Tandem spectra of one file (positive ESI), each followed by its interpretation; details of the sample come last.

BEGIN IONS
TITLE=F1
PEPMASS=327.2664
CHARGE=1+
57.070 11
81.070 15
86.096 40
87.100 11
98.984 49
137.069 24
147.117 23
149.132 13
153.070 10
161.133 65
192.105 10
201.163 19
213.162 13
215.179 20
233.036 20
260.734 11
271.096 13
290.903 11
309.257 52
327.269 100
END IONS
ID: Neutral losses: H2O to 309.257. Fragments with one fitting formula: 161.133 C12H17+, 149.132 C11H17+, 147.117 C11H15+, 86.096 C5H12N+, 81.070 C6H9+, 57.070 C4H9+. RT 5.9 min.

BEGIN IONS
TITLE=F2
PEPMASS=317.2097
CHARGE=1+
57.070 7 C4H9+
67.054 4 C5H7+
69.070 12 C5H9+
71.086 6 C5H11+
81.070 6 C6H9+
83.086 6 C6H11+
85.101 4
95.085 10 C7H11+
97.101 13 C7H13+
102.055 36
107.086 5 C8H11+
109.101 12 C8H13+
116.071 100
119.086 5 C9H11+
121.101 12 C9H13+
123.117 13 C9H15+
125.096 5 C8H13O+
133.101 7 C10H13+
135.117 5 C10H15+
147.117 22 C11H15+
149.096 31 C10H13O+
149.133 4
151.112 4
159.118 4 C12H15+
163.112 7 C11H15O+
175.113 4
189.164 5 C14H21+
197.132 6 C15H17+
199.148 5 C15H19+
201.163 7 C15H21+
215.143 5 C15H19O+
253.196 20
271.205 46 C19H27O+ loss of CH2O2
298.274 7
299.200 4 C20H27O2+ loss of H2O
317.211 38 C20H29O3+ (precursor)
END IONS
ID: Ion C20H29O3+, likely [M+H]+ of C20H28O3; structure open. Estimated probability 0.75. RT 6.0 min.
Chance of each structure for C20H28O3 [M+H]+: 42% CC(C)(O)c1ccc2c(c1)CCC1C(C)(C(=O)O)CCCC21C; 13% 12-hydroxy-kaura-9(11),16-dien-18-oic acid, C=C1CC23CCC4C(C)(C(=O)O)CCCC4(C)C2=CC(O)C1C3; 10% CC(C)c1ccc2c(c1)C(O)CC1C(C)(C(=O)O)CCCC21C; 4% C=C1C(=O)C23CCC1CC2C1(C)CCCC(C)(C(=O)O)C1CC3; 31% not listed

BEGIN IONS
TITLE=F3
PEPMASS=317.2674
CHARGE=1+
55.055 15 C4H7+
57.070 25 C4H9+
69.070 62 C5H9+
71.086 18 C5H11+
81.070 30 C6H9+
83.085 64 C6H11+
95.086 34 C7H11+
97.101 68 C7H13+
102.055 41
107.086 16 C8H11+
109.101 18 C8H13+
111.117 39 C8H15+
116.070 100
117.074 7
119.085 8 C9H11+
121.101 22 C9H13+
123.117 23 C9H15+
133.101 24 C10H13+
135.117 18 C10H15+
147.117 26 C11H15+
149.096 8 C10H13O+
149.132 21 C11H17+
151.112 7 C10H15O+
161.133 22 C12H17+
163.148 18 C12H19+
165.127 8 C11H17O+
175.148 17
179.143 7
189.163 9
203.180 7 C15H23+
220.905 8
245.227 31 C18H29+ loss of H8O4
253.195 8
263.237 18 C18H31O+ loss of 3 H2O
271.205 14
298.273 8
END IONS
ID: Ion C18H37O4+, likely [M+H]+ of C18H36O4; structure open. Estimated probability 0.99. RT 6.0 min.

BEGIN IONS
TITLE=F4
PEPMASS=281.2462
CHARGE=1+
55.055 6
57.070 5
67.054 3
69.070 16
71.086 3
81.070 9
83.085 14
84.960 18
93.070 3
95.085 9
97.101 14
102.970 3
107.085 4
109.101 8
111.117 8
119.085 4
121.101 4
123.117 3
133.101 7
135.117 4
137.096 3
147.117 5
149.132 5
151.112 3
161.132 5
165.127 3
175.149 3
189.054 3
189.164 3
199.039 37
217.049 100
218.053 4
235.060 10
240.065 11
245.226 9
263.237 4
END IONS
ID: Ion formula C18H33O2+; adduct and structure open. Much of the strong signal is not assigned to this ion. RT 6.0 min.

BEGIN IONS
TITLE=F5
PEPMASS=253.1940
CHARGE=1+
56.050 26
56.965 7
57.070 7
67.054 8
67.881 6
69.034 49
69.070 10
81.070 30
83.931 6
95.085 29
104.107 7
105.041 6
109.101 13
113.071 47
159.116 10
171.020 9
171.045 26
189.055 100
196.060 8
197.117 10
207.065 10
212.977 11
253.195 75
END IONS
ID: Ion formula C19H25+; adduct and structure open. This scan alone may not settle the call. Much of the strong signal is not assigned to this ion. RT 6.1 min.

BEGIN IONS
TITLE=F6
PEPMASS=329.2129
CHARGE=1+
55.055 18 C4H7+
67.054 31 C5H7+
69.070 19 C5H9+
81.070 35 C6H9+
83.085 27 C6H11+
85.010 18 C4H5S+
87.026 38 C4H7S+
93.070 27 C7H9+
95.086 28 C7H11+
97.101 24 C7H13+
107.085 49 C8H11+
109.101 31 C8H13+
111.026 25 C6H7S+
113.042 17 C6H9S+
121.101 28 C9H13+
123.117 16 C9H15+
125.042 35 C7H9S+
127.058 23 C7H11S+
129.073 50 C7H13S+
131.089 16 C7H15S+
133.101 20 C10H13+
135.117 76 C10H15+
141.073 100 C8H13S+
149.132 16 C11H17+
155.089 42 C9H15S+
159.084 21 C8H15OS+
209.099 16
211.115 24 C12H19OS+
225.131 21 C13H21OS+
227.110 58 C12H19O2S+
237.130 28
241.126 20 C13H21O2S+ loss of C5H12O
255.141 34 C14H23O2S+ loss of C4H10O
277.215 25 C18H29O2+ loss of H4OS
293.193 70 C18H29OS+ loss of 2 H2O
311.203 86 C18H31O2S+ loss of H2O
END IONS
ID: Best ion formula, uncertain: C18H33O3S+. Estimated probability 0.76. RT 6.4 min.

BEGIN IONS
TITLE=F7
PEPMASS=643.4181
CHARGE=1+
83.049 30 C5H7O+
85.028 40 C4H5O2+
111.044 20 C6H7O2+
129.054 5 C6H9O3+
131.925 5
135.117 7 C10H15+
161.132 6 C12H17+
171.065 100 C8H11O4+
189.076 30 C8H13O5+
339.876 6
369.972 5
419.334 6
437.341 12 C30H45O2+
503.656 6
END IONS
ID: Best ion formula, uncertain: C38H59O8+. Estimated probability 0.76. RT 6.6 min.

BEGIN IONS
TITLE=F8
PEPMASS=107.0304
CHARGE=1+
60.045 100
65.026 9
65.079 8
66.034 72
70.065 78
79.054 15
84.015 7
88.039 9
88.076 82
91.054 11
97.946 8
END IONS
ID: Unassigned. RT 7.0 min.

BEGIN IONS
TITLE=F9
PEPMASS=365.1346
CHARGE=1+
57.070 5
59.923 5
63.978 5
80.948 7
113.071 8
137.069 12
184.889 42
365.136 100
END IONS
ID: Fragments with one fitting formula: 113.071 C5H9N2O+, 57.070 C4H9+. RT 7.4 min.

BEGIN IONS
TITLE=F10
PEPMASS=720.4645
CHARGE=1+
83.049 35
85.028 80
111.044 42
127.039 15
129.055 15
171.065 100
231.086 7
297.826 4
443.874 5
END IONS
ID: Ranked ion formulas (unconfirmed): C40H66NO10+ (score 0.75, explains 91%). Assuming C40H66NO10+: fragments: 231.086 C10H15O6+, 171.065 C8H11O4+, 129.055 C6H9O3+, 127.039 C6H7O3+, 111.044 C6H7O2+, 85.028 C4H5O2+, 83.049 C5H7O+. RT 7.4 min.

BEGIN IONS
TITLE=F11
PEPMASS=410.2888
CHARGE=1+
67.054 3
81.070 4 C6H9+
83.086 3
84.044 29 C4H6NO+
95.085 5 C7H11+
102.055 26 C4H8NO2+
107.085 5 C8H11+
109.101 5 C8H13+
127.828 2
130.050 70 C5H8NO3+
137.069 3
148.060 100 C5H10NO4+
299.028 3
327.075 3
345.988 2
399.974 2
END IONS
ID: Ion C23H40NO5+, likely [M+H]+ of C23H39NO5; structure open. Estimated probability 0.97. RT 7.4 min.

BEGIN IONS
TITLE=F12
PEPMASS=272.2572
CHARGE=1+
57.070 21 C4H9+
62.060 38 C2H8NO+
71.086 20 C5H11+
72.045 23 C3H6NO+
85.101 8 C6H13+
88.873 3
90.055 24 C3H8NO2+
109.101 6 C8H13+
113.071 40
122.865 4
188.025 5
230.247 7 C14H32NO+ loss of C2H2O
231.251 4
231.943 4
232.013 5
244.264 100 C15H34NO+ loss of CO
254.247 70 C16H32NO+ loss of H2O
272.258 96 C16H34NO2+ (precursor)
END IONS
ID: Ion C16H34NO2+, likely [M+H]+ of C16H33NO2; structure open. Estimated probability 0.85. RT 7.5 min.

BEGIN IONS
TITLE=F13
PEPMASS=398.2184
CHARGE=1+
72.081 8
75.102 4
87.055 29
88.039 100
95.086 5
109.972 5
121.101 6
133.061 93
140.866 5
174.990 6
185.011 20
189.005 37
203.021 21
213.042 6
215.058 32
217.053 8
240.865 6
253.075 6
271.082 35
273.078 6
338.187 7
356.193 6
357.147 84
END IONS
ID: Fragments with one fitting formula: 121.101 C9H13+, 88.039 C3H6NO2+, 87.055 C3H7N2O+, 72.081 C4H10N+. RT 7.7 min.

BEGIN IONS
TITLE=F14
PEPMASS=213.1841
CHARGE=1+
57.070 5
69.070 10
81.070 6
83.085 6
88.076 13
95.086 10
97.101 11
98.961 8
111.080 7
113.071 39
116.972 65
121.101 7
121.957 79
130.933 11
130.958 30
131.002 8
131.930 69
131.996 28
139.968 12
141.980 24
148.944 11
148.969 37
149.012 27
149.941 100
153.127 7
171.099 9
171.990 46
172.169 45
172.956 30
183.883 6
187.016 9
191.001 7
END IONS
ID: Ion formula C13H25O2+; adduct and structure open. This scan alone may not settle the call. Much of the strong signal is not assigned to this ion. RT 7.8 min.

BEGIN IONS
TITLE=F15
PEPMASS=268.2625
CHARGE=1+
55.055 16 C4H7+
57.070 32 C4H9+
67.055 6 C5H7+
69.070 47 C5H9+
71.086 27 C5H11+
81.070 35 C6H9+
83.086 69 C6H11+
85.101 14 C6H13+
90.977 100
93.070 6 C7H9+
95.086 40 C7H11+
97.065 18 C6H9O+
97.101 66 C7H13+
100.076 23 C5H10NO+
107.086 13 C8H11+
109.101 18 C8H13+
111.080 16 C7H11O+
111.117 34 C8H15+
114.091 32 C6H12NO+
121.101 26 C9H13+
123.117 19 C9H15+
125.096 15 C8H13O+
128.107 19 C7H14NO+
135.117 38 C10H15+
139.112 6 C9H15O+
149.132 29
158.964 8
163.148 18
177.164 5
185.889 7
187.017 22
200.863 7
205.027 8
233.226 50 C17H29+ loss of H2O + NH3
251.236 30 C17H31O+ loss of NH3
268.263 57 C17H34NO+ (precursor)
END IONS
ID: Best ion formula, uncertain: C17H34NO+. Estimated probability 0.86. RT 8.2 min.

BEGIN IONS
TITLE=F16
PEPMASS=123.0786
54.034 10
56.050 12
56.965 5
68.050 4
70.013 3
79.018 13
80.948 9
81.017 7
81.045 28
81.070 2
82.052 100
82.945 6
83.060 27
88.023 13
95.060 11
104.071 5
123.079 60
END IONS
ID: Fragments with one fitting formula: 95.060 C5H7N2+, 83.060 C4H7N2+, 81.045 C4H5N2+, 79.018 C5H3O+, 56.050 C3H6N+, 54.034 C3H4N+. RT 8.2 min.

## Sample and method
Organism or sample type: Nasua nasua
MS platform: Q Exactive
Material: feces
Extract: 50% methanol
Method: LC-MS/MS, Q Exactive, DDA
Data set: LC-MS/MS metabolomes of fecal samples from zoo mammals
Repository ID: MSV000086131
